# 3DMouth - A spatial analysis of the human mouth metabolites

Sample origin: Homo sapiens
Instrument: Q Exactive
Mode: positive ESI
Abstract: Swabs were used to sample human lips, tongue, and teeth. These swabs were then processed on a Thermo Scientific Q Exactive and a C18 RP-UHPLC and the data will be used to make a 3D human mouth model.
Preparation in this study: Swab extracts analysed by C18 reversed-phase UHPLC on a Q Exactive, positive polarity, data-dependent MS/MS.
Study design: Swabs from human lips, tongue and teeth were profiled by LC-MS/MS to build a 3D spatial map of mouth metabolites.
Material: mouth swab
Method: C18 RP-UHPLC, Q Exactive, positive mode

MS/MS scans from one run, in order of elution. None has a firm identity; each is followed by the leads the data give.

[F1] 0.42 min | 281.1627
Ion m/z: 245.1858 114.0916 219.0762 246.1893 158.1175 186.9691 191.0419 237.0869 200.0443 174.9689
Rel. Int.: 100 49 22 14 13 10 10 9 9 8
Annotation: Neutral losses: HCl to 245.1858. Fragments with one fitting formula: 114.0916 C6H12NO+. Formula: undetermined. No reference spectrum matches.

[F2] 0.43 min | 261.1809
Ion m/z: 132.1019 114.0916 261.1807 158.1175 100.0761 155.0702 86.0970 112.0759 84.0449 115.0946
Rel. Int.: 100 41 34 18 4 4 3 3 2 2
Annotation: Best ion formula, uncertain: C12H25N2O4+.
Fragment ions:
114.0916 C6H12NO+ (C6H13NO3 lost)
132.1019 C6H14NO2+ (C6H11NO2 lost)
158.1175 C8H16NO2+ (C4H9NO2 lost)
261.1807 precursor

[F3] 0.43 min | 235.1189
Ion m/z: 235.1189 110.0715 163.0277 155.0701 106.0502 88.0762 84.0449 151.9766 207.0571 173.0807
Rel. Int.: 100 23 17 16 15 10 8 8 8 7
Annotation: Tentatively Cyclo(his-pro), O=C1C(Cc2cnc[nH]2)N=C(O)C2CCCN12 (C11H14N4O2, [M+H]+).

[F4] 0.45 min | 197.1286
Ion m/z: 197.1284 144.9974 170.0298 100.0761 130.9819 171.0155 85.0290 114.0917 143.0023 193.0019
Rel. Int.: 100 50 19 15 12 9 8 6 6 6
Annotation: Ion formula C10H17N2O2+; adduct and structure open. This scan alone may not settle the call.

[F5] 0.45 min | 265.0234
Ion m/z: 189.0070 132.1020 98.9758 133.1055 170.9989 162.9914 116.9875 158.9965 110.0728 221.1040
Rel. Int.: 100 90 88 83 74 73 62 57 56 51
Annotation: Reads as metal adduct ion.

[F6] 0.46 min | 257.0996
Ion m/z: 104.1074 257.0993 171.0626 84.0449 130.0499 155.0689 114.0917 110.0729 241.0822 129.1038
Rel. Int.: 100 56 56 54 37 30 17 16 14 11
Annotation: Fragments with one fitting formula: 114.0917 C6H12NO+, 104.1074 C5H14NO+, 84.0449 C4H6NO+. Possible markers: 104.1074 (choline), 84.0449 (glutamate or glutamine fragment). Formula: undetermined. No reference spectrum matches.

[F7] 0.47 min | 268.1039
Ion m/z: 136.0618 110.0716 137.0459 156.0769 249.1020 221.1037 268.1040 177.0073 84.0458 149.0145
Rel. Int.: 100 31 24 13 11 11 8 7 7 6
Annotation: Tentatively Adenosine, Nc1ncnc2c1ncn2C1OC(CO)C(O)C1O (C10H13N5O4, [M+H]+).
Fragment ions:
110.0716 C5H8N3+ (C5H6N2O4 lost)
136.0618 C5H6N5+ (C5H8O4 lost)
137.0459 C5H5N4O+ (C5H9NO3 lost)
156.0769 C6H10N3O2+ (C4H4N2O2 lost)
268.1040 precursor
Possible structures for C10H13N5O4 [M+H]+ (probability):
Adenosine, Nc1ncnc2c1ncn2C1OC(CO)C(O)C1O: 0.57
2-(hydroxymethyl)-5-(2-imino-1H-purin-9-yl)oxolane-3,4-diol, N=c1nc2c(c[nH]1)ncn2C1OC(CO)C(O)C1O: 0.04
2-(6-aminopurin-9-yl)oxane-3,4,5-triol, Nc1ncnc2c1ncn2C1OCC(O)C(O)C1O: 0.03
none of these: 0.36

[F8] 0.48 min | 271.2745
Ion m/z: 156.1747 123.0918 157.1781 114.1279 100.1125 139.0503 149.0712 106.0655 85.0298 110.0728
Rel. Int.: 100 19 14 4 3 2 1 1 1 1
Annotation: C16H35N2O+; most likely C16H34N2O as [M+H]+. No structure assigned. Class: Carboxylic acids and derivatives.
Fragment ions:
114.1279 C7H16N+ (C9H19NO lost)
156.1747 C10H22N+ (C6H13NO lost)

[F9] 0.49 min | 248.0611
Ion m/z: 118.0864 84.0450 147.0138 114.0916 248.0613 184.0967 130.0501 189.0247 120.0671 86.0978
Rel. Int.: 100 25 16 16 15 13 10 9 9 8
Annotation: Fragments with one fitting formula: 84.0450 C4H6NO+. Possible markers: 84.0450 (glutamate or glutamine fragment). Formula: undetermined. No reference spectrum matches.

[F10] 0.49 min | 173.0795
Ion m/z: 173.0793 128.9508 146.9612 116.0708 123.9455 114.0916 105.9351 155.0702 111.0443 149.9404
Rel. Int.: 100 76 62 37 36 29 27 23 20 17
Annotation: Reads as inorganic or metal-containing ion. This scan alone may not settle the call.

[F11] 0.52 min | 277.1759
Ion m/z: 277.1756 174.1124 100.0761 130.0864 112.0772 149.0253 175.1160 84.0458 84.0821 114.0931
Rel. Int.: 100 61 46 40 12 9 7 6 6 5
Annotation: C12H25N2O5+; most likely C12H24N2O5 as [M+H]+. No structure assigned. Class: Oxazinanes. This scan alone may not settle the call.
Fragment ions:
100.0761 C5H10NO+ (C7H15NO4 lost)
130.0864 C6H12NO2+ (C6H13NO3 lost)
174.1124 C8H16NO3+ (C4H9NO2 lost)
277.1756 precursor
Possible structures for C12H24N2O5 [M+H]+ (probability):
[O-][N+]1(CCOCC[N+]2([O-])CCOCC2)CCOCC1 (in silico): 0.13
4-[2-(2-morpholin-4-yloxyethoxy)ethoxy]morpholine, C(CON1CCOCC1)OCCON1CCOCC1: 0.03
none of these: 0.84

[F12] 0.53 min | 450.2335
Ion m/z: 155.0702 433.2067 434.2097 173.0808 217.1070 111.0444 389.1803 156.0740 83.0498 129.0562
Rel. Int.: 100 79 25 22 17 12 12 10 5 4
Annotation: [M+NH4]+ of C20H32O10, probably 1,4,7,14,17,20-hexaoxacyclohexacosane-8,13,21,26-tetrone, O=C1CCCCC(=O)OCCOCCOC(=O)CCCCC(=O)OCCOCCO1. Class: Carboxylic acids and derivatives.
Fragment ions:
83.0498 C5H7O+
111.0444 C6H7O2+
217.1070 C10H17O5+
389.1803 C18H29O9+ (C2H7NO lost)
433.2067 C20H33O10+ (NH3 lost)
Possible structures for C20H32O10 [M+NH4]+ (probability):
1,4,7,14,17,20-hexaoxacyclohexacosane-8,13,21,26-tetrone, O=C1CCCCC(=O)OCCOCCOC(=O)CCCCC(=O)OCCOCCO1: 0.74
none of these: 0.26

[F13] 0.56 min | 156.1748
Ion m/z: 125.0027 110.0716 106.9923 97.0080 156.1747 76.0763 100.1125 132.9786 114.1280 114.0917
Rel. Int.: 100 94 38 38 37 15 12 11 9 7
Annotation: Ion formula C10H22N+; adduct and structure open. Some main peaks are unassigned, so the spectrum may be mixed.

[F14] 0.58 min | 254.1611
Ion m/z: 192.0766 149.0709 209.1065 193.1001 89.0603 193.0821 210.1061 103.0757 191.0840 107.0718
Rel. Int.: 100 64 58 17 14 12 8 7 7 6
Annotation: Best ion formula, uncertain: C10H24NO6+. This spectrum alone may not be enough to confirm it. Some main peaks are unassigned, so the spectrum may be mixed.

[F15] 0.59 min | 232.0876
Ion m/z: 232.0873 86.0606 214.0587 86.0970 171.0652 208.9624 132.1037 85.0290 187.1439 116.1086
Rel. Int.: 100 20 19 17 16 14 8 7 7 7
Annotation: Formula: undetermined. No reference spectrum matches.
